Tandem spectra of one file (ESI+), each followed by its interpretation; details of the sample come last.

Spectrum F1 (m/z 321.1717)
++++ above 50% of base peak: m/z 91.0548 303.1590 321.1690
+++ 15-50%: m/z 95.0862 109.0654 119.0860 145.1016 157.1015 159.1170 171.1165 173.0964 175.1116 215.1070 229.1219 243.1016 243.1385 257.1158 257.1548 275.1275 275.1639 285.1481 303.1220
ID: C18H25O5+; most likely C18H24O5 as [M+H]+. No structure assigned. Elutes at 240 s.

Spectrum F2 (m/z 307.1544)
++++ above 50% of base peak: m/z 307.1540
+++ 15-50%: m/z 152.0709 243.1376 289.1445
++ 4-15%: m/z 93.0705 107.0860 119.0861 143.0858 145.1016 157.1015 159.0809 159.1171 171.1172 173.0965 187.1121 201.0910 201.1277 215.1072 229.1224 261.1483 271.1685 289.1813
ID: C17H23O5+; most likely C17H22O5 as [M+H]+. No structure assigned. A better scan would help confirm this. Elutes at 234 s.
Candidates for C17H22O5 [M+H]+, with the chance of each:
0.25 Tenulin, CC1CC2OC(=O)C3(C)C2C(OC3(C)O)C2(C)C(=O)C=CC12
0.75 something else

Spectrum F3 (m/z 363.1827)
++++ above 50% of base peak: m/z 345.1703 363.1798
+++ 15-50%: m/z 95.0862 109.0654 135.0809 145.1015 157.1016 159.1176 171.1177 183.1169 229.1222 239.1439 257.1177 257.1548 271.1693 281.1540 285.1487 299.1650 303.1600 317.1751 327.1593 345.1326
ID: Peaks explained: 345.1703 C20H25O5+, 327.1593 C20H23O4+, 317.1751 C19H25O4+, 299.1650 C19H23O3+, 285.1487 C18H21O3+, 281.1540 C19H21O2+. C20H27O6+; most likely C20H26O6 as [M+H]+. No structure assigned. Elutes at 250 s.

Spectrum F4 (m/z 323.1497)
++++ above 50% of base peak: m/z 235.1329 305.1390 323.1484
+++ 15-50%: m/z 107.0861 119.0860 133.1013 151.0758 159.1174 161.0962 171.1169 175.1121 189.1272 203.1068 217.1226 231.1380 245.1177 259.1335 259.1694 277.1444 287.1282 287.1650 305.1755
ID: Main product ions: 305.1390 C17H21O5+, 259.1335 C16H19O3+, 245.1177 C15H17O3+, 235.1329 C14H19O3+, 231.1380 C15H19O2+, 217.1226 C14H17O2+. C17H23O6+; most likely C17H22O6 as [M+H]+. No structure assigned. Elutes at 237 s.

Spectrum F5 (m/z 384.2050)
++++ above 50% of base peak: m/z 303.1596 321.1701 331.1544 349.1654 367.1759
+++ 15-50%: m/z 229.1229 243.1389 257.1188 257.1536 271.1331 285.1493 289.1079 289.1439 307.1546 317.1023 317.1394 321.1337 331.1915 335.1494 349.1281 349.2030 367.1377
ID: Unknown. Elutes at 248 s.

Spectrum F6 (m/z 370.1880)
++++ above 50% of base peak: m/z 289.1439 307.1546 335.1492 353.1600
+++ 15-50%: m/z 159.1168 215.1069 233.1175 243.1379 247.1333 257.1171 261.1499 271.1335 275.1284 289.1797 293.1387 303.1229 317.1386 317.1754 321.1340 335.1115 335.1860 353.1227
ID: Reads as calcium adduct ion (CaC17H32NO5+). Elutes at 242 s.

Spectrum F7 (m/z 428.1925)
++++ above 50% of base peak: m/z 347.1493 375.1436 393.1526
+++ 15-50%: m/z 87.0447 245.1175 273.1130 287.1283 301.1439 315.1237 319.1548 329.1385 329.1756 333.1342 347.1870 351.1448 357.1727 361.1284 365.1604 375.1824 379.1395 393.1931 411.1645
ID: Fragment formulas: 375.1436 C20H23O7+, 347.1493 C19H23O6+. C20H30NO9+; most likely C20H26O9 as [M+NH4]+. No structure assigned. Elutes at 231 s.

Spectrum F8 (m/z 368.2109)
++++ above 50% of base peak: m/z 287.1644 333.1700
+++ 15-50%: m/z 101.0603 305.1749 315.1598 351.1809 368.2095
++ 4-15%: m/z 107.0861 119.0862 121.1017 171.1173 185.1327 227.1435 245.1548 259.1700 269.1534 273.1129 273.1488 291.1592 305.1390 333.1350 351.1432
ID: Fragments with one fitting formula: 171.1173 C13H15+, 121.1017 C9H13+, 119.0862 C9H11+, 107.0861 C8H11+. Elutes at 263 s.

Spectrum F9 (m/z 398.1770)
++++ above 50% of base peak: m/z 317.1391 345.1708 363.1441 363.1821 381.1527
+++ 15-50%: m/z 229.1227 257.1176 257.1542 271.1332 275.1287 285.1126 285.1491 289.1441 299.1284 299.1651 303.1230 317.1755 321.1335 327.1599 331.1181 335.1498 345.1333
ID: Precursor loses NH3 to 381.1527. Elutes at 233 s.

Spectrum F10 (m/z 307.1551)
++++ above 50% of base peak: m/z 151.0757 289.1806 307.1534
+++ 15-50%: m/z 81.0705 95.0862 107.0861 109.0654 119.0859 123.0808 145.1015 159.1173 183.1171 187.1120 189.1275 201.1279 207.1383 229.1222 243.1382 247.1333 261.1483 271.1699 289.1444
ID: C17H23O5+; most likely C17H22O5 as [M+H]+. No structure assigned. Elutes at 262 s.
Candidates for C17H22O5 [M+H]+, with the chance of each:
0.10 Tenulin, CC1CC2OC(=O)C3(C)C2C(OC3(C)O)C2(C)C(=O)C=CC12
0.04 Arnicolide A, CC(=O)OC1C2C(CC(C)C3C=CC(=O)C31C)OC(=O)C2C
0.86 something else

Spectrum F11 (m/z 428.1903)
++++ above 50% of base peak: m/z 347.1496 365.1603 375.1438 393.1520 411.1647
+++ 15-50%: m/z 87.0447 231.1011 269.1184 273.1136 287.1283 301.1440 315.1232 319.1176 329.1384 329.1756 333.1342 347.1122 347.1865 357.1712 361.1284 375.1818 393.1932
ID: Peaks explained: 411.1647 C20H27O9+, 375.1438 C20H23O7+, 365.1603 C19H25O7+, 347.1496 C19H23O6+. C20H30NO9+; most likely C20H26O9 as [M+NH4]+. No structure assigned. Elutes at 231 s.

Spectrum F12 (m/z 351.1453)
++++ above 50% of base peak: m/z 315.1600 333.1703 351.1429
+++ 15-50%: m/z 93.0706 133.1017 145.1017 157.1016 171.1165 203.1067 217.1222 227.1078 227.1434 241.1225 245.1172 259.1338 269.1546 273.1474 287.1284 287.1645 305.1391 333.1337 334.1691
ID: C18H23O7+; most likely C18H22O7 as [M+H]+. No structure assigned. Elutes at 237 s.

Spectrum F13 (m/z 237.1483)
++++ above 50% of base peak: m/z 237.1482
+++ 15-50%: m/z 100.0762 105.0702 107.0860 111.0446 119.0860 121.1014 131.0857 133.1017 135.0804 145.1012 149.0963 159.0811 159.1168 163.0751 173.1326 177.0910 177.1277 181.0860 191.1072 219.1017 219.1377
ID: C14H21O3+; most likely C14H20O3 as [M+H]+. No structure assigned. Elutes at 258 s.
Candidates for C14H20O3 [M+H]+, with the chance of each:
0.10 CC(=O)C=C(C)C12OOC(C=C1C)CC2(C)C
0.90 something else

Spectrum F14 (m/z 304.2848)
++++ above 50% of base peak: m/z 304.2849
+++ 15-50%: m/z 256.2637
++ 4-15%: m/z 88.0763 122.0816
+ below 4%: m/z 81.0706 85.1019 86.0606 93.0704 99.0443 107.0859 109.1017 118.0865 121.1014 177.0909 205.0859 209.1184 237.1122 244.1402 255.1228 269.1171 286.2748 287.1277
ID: Assigned ions: 256.2637 C16H34NO+, 122.0816 C4H12NO3+, 118.0865 C5H12NO2+, 88.0763 C4H10NO+. Tentatively N,N-bis(2-hydroxyethyl)tridecan-1-amine oxide, CCCCCCCCCCCCC[N+]([O-])(CCO)CCO or a related isomer (C17H37NO3, [M+H]+). Elutes at 273 s.
Candidates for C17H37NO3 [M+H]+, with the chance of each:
0.65 N,N-bis(2-hydroxyethyl)tridecan-1-amine oxide, CCCCCCCCCCCCC[N+]([O-])(CCO)CCO
0.35 something else

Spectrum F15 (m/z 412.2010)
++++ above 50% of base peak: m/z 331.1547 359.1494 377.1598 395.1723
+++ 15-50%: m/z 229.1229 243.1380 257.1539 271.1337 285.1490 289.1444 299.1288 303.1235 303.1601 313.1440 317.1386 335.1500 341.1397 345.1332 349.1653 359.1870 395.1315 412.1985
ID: Unknown. Elutes at 234 s.

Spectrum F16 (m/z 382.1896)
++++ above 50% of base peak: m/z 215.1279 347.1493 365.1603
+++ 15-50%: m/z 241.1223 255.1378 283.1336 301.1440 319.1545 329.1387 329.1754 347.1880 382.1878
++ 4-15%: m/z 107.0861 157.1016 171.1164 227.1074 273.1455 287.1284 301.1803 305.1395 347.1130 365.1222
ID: Tentative composition C19H28NO7+. Elutes at 235 s.

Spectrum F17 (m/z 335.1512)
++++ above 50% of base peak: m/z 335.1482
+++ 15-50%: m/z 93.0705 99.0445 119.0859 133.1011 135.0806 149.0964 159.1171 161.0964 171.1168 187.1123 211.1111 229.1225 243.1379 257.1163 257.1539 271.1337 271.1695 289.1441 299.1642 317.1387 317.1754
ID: Peaks explained: 317.1387 C18H21O5+, 289.1441 C17H21O4+, 271.1337 C17H19O3+, 243.1379 C16H19O2+, 229.1225 C15H17O2+, 149.0964 C10H13O+. C18H23O6+; most likely C18H22O6 as [M+H]+. No structure assigned. Elutes at 240 s.

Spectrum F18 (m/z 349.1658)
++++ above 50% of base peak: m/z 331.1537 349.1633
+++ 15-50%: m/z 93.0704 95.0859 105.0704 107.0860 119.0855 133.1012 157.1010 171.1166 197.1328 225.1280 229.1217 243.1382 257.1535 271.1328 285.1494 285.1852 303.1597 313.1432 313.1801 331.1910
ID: Assigned ions: 331.1537 C19H23O5+, 285.1494 C18H21O3+, 257.1535 C17H21O2+. C19H25O6+; most likely C19H24O6 as [M+H]+. No structure assigned. Elutes at 250 s.

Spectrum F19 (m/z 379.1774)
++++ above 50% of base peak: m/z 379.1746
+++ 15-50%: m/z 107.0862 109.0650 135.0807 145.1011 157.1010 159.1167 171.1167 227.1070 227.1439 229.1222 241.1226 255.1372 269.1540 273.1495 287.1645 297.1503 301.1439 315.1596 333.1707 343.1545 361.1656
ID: Reads as calcium adduct ion (CaC16H34NO4Cl+). Elutes at 242 s.

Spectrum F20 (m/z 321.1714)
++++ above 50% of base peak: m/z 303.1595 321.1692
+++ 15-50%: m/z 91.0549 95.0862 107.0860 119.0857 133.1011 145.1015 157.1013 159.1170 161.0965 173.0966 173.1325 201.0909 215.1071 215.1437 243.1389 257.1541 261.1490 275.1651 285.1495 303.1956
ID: Fragment formulas: 303.1595 C18H23O4+, 275.1651 C17H23O3+, 257.1541 C17H21O2+, 243.1389 C16H19O2+. C18H25O5+; most likely C18H24O5 as [M+H]+. No structure assigned. Elutes at 263 s.

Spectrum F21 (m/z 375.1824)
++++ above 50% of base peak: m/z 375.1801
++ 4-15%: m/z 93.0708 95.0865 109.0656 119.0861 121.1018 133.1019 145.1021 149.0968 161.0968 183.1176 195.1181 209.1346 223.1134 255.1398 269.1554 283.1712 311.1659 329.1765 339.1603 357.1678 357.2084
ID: The ion is C21H27O6+. A better scan would help confirm this. Elutes at 266 s.

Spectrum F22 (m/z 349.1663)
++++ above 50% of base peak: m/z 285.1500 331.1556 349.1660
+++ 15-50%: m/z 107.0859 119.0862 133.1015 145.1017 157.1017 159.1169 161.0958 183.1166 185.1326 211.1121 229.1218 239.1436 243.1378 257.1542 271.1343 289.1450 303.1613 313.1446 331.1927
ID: Assigned ions: 331.1556 C19H23O5+, 313.1446 C19H21O4+, 303.1613 C18H23O4+, 285.1500 C18H21O3+, 257.1542 C17H21O2+, 243.1378 C16H19O2+. C19H25O6+; most likely C19H24O6 as [M+H]+. No structure assigned. Elutes at 237 s.

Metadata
The study covers: Drosophila, Pheidole megacephala, Stachytarpheta cayennensis, Colpomenia sinuosa
Mass spectrometer: Q Exactive
Latitude and longitude as deposited: 21.64 N, 158.07 W
Material: seawater dissolved organic matter
Method: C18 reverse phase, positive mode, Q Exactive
Extract: methanol (100%)
Data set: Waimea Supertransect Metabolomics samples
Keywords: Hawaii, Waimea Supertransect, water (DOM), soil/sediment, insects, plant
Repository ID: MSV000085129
